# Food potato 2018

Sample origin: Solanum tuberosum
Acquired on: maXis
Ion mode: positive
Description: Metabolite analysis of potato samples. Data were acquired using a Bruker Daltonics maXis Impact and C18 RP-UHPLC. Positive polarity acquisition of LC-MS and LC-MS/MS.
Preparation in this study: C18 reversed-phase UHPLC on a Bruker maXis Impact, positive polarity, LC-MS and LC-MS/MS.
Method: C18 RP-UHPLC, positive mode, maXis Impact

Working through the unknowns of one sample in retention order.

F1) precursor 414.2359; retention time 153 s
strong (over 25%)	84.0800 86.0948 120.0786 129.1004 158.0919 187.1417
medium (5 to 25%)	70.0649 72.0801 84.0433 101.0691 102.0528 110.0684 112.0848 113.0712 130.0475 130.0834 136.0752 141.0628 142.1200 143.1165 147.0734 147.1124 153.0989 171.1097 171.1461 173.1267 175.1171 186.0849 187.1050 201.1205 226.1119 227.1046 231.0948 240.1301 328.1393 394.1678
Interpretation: Low-mass fragments fit 113.0712 C5H9N2O+, 102.0528 C4H8NO2+, 101.0691 C4H9N2O+, 86.0948 C5H12N+, 84.0800 C5H10N+, 72.0801 C4H10N+, 70.0649 C4H8N+.

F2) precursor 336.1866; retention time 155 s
strong (over 25%)	120.0786
medium (5 to 25%)	84.0799 [C5H10N+] 86.0944 [C5H12N+] 121.0811 129.0996 136.0737
weak (up to 5%)	84.0437 85.0825 99.0545 103.0532 110.0694 112.0861 116.0674 117.0642 130.0639 130.1072 137.0739 147.0446 147.1122 156.0753 157.0973 174.0908 189.1195 195.1074 233.1582 234.1588 237.1215 260.1918 286.1359 288.1293 288.1501 288.2023
Interpretation: Tentatively Phe-Ile-Gly, CCC(C)C(NC(=O)C(N)Cc1ccccc1)C(=O)NCC(=O)O or a related isomer (C17H25N3O4, [M+H]+).
Candidates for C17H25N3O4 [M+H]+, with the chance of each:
- Phe-Leu-Gly, CC(C)CC(NC(=O)C(N)Cc1ccccc1)C(=O)NCC(=O)O 0.11
- Phe-Ile-Gly, CCC(C)C(NC(=O)C(N)Cc1ccccc1)C(=O)NCC(=O)O 0.10
- something else 0.79

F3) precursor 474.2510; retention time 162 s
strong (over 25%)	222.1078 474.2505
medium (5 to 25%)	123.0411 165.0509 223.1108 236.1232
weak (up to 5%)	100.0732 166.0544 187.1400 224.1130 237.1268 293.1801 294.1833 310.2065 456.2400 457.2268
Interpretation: Best ion formula, uncertain: C25H34N3O6+. The selected precursor is its M+2 isotope peak.

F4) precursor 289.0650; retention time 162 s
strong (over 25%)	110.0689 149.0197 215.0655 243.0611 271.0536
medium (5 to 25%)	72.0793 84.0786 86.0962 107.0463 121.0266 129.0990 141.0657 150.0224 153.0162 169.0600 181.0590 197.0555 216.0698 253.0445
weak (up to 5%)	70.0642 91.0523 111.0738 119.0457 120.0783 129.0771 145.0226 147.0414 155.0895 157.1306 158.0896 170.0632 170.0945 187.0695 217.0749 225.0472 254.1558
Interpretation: Neutral losses: H2O to 271.0536, CH2O2 to 243.0611, C2H2O3 to 215.0655. Formula candidates: C10H13N2O8+ (78% of fragment height). If right, neutral C10H12N2O8, [M+H]+. Assuming C10H13N2O8+: main product ions: 271.0536 C10H11N2O7+, 253.0445 C10H9N2O6+, 243.0611 C9H11N2O6+, 215.0655 C8H11N2O5+, 197.0555 C8H9N2O4+, 187.0695 C7H11N2O4+, 181.0590 C8H9N2O3+, 169.0600 C7H9N2O3+, 153.0162 C7H5O4+, 149.0197 C3H5N2O5+, 141.0657 C6H9N2O2+, 121.0266 C7H5O2+, 107.0463 C2H7N2O3+, 91.0523 C7H7+, 72.0793 C4H10N+.

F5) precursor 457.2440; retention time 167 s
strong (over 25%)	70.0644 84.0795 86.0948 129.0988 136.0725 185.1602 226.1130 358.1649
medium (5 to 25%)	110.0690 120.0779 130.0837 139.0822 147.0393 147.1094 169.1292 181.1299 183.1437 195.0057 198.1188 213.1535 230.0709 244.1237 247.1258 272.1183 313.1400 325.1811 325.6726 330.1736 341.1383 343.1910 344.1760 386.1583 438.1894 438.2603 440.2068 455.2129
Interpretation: Low-mass fragments fit 86.0948 C5H12N+, 84.0795 C5H10N+, 70.0644 C4H8N+.

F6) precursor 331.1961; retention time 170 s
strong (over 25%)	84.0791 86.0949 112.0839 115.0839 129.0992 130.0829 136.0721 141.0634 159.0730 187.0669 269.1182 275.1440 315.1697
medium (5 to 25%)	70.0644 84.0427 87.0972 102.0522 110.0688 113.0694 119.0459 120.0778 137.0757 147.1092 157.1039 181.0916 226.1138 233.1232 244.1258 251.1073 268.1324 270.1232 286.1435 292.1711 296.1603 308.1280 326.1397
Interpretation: Neutral losses: H2O + NH3 to 296.1603. Low-mass fragments fit 86.0949 C5H12N+, 84.0791 C5H10N+, 70.0644 C4H8N+.

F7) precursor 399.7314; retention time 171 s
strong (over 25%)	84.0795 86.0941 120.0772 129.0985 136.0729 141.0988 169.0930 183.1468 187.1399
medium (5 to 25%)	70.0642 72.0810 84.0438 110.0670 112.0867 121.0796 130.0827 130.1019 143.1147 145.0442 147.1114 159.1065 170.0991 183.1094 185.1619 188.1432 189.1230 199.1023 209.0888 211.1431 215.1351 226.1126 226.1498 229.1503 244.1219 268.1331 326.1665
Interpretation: Low-mass fragments fit 84.0795 C5H10N+, 72.0810 C4H10N+, 70.0642 C4H8N+.

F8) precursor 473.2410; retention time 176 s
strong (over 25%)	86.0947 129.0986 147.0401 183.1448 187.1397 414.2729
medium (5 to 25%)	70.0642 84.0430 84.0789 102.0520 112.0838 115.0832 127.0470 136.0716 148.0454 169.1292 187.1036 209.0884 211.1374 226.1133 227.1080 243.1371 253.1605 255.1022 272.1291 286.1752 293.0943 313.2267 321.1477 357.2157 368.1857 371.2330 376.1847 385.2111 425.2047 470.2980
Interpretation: Low-mass fragments fit 86.0947 C5H12N+, 84.0789 C5H10N+, 70.0642 C4H8N+.

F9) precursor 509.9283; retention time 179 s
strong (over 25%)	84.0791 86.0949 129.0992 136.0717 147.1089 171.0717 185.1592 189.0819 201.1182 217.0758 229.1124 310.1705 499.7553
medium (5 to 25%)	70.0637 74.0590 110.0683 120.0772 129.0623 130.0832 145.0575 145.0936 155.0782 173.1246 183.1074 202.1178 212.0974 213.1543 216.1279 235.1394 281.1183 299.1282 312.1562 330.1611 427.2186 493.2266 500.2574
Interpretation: Low-mass fragments fit 86.0949 C5H12N+, 84.0791 C5H10N+, 74.0590 C3H8NO+, 70.0637 C4H8N+.

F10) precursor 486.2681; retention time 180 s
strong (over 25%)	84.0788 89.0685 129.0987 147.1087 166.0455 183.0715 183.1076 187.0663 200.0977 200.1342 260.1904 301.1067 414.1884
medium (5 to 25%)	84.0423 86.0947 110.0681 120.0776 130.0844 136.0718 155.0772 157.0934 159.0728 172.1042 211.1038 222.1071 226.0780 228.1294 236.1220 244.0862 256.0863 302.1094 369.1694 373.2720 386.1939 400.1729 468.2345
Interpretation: Low-mass fragments fit 86.0947 C5H12N+, 84.0788 C5H10N+.

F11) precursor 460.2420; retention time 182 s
strong (over 25%)	136.0717 237.1283 254.1548 [C17H20NO+]
medium (5 to 25%)	86.0944 [C5H12N+] 102.0518 110.0684 113.0690 115.0831 120.0757 127.0462 129.0980 137.0753 144.0720 172.0675 173.1265 185.0981 193.0930 [C5H13N4O4+] 212.1346 [C5H18N5O4+] 231.0714 [C7H11N4O5+] 273.0785 276.0904 [C8H14N5O6+] 339.2429 350.2096 [C18H28N3O4+] 367.2380 438.3080
weak (up to 5%)	70.0645 [C4H8N+] 84.0786 87.0519 119.0457 [C3H7N2O3+] 195.1082 [C5H15N4O4+] 230.0876 238.1307 255.1555 290.1077 [C9H16N5O6+] 318.0997 335.1249 [C16H19N2O6+]
Interpretation: Best ion formula, uncertain: C19H34N5O8+. The call may need more than this one scan.

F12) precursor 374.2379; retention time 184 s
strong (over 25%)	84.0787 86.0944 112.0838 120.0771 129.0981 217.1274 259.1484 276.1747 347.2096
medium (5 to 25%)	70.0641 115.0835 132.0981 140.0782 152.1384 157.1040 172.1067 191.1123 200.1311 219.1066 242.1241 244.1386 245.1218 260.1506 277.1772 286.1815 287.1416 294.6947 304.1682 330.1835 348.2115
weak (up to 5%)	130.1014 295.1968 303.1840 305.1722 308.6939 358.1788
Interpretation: Low-mass fragments fit 86.0944 C5H12N+, 84.0787 C5H10N+, 70.0641 C4H8N+.

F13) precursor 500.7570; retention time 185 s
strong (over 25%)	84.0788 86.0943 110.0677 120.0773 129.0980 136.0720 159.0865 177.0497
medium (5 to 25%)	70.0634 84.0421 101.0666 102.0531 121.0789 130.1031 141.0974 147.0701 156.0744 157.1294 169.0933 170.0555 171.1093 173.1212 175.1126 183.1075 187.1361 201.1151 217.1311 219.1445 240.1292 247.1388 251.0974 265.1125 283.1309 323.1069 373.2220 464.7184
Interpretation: Low-mass fragments fit 102.0531 C4H8NO2+, 86.0943 C5H12N+, 84.0788 C5H10N+, 70.0634 C4H8N+.

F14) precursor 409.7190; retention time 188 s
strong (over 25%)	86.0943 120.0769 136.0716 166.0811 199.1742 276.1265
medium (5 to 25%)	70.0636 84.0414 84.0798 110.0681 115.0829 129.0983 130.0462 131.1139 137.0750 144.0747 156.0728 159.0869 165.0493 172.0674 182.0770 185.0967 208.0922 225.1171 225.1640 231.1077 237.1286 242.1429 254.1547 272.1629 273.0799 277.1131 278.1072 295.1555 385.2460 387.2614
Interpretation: Low-mass fragments fit 144.0747 C5H10N3O2+, 86.0943 C5H12N+, 84.0798 C5H10N+, 70.0636 C4H8N+.

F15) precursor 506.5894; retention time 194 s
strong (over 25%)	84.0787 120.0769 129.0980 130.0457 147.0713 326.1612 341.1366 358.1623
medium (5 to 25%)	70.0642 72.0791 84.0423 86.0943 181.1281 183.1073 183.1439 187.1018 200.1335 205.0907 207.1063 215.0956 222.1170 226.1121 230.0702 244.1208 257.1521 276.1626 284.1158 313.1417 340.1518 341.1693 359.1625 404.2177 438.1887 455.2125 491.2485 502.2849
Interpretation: Low-mass fragments fit 84.0787 C5H10N+, 72.0791 C4H10N+, 70.0642 C4H8N+.

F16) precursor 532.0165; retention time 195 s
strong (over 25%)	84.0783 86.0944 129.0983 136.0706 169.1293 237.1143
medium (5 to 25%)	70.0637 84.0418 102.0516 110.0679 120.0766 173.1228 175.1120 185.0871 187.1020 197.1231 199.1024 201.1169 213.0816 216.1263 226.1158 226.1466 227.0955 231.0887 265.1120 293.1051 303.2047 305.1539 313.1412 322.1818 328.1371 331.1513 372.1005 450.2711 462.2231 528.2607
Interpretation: Low-mass fragments fit 86.0944 C5H12N+, 70.0637 C4H8N+.
